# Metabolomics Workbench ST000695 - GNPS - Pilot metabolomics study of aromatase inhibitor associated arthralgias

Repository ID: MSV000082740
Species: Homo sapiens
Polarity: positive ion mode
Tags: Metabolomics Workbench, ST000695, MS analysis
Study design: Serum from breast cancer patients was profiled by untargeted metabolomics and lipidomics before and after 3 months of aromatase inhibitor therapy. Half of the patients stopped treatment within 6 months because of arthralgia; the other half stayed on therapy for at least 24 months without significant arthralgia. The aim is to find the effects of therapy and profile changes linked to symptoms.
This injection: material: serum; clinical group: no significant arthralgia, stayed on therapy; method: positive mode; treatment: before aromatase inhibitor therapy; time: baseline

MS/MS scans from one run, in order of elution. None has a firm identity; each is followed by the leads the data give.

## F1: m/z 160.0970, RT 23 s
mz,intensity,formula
55.054,5,C4H7+
101.058,27,
116.046,100,
160.098,88,precursor
Best ion formula, uncertain: C7H14NO3+.

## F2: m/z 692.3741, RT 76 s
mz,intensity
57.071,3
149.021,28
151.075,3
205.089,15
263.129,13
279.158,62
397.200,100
Formula candidates: C38H55NNaO9+ (score 0.11, explains 88%).

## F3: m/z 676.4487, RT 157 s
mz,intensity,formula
184.074,19,C5H15NO4P+
195.038,1,
482.319,2,C27H47O5P+•
524.375,1,C33H50NO4+
535.355,1,
546.341,1,
551.021,1,
613.451,1,
615.421,1,
616.183,5,
616.441,2,
618.474,1,
640.482,1,
659.393,2,
659.466,1,
659.494,1,
676.454,100,precursor
Best ion formula, uncertain: C35H67NO9P+.

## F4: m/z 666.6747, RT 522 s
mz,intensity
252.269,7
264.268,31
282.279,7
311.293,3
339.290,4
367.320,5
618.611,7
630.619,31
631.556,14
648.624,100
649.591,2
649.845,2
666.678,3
Reads as inorganic or metal-containing ion.

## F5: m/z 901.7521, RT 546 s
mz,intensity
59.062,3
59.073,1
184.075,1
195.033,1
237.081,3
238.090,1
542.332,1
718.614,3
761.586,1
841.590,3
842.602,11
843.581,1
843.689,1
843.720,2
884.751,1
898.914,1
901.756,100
Best ion formula, uncertain: C55H101N2O7+. Another ion of the same compound would help confirm this.

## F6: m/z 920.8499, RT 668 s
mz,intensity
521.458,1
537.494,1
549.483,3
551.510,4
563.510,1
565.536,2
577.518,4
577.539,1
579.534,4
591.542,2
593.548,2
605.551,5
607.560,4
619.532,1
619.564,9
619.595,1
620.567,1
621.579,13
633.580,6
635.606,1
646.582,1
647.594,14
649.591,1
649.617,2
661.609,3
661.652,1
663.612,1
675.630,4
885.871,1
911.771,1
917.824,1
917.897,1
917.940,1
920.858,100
The ion is C58H112NO6+. The selected precursor is its M+2 isotope peak.

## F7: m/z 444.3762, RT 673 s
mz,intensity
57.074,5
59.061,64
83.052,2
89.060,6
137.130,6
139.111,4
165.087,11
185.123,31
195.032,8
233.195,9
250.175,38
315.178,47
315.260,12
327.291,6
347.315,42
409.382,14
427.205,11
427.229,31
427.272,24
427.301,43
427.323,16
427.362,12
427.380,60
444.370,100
Small ions: 89.060 C4H9O2+, 59.061 C2H7N2+.

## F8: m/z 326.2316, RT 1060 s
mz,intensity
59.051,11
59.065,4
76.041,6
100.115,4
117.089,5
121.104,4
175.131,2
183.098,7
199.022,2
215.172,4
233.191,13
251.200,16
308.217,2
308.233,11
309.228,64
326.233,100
Best ion formula, uncertain: C18H32NO4+. The call may need more than this one scan.

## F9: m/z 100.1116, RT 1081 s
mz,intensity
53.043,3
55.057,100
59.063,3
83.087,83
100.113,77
Best ion formula, uncertain: C6H14N+. A better scan would help confirm this.

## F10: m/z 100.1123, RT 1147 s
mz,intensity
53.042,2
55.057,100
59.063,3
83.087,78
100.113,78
The ion is C6H14N+.
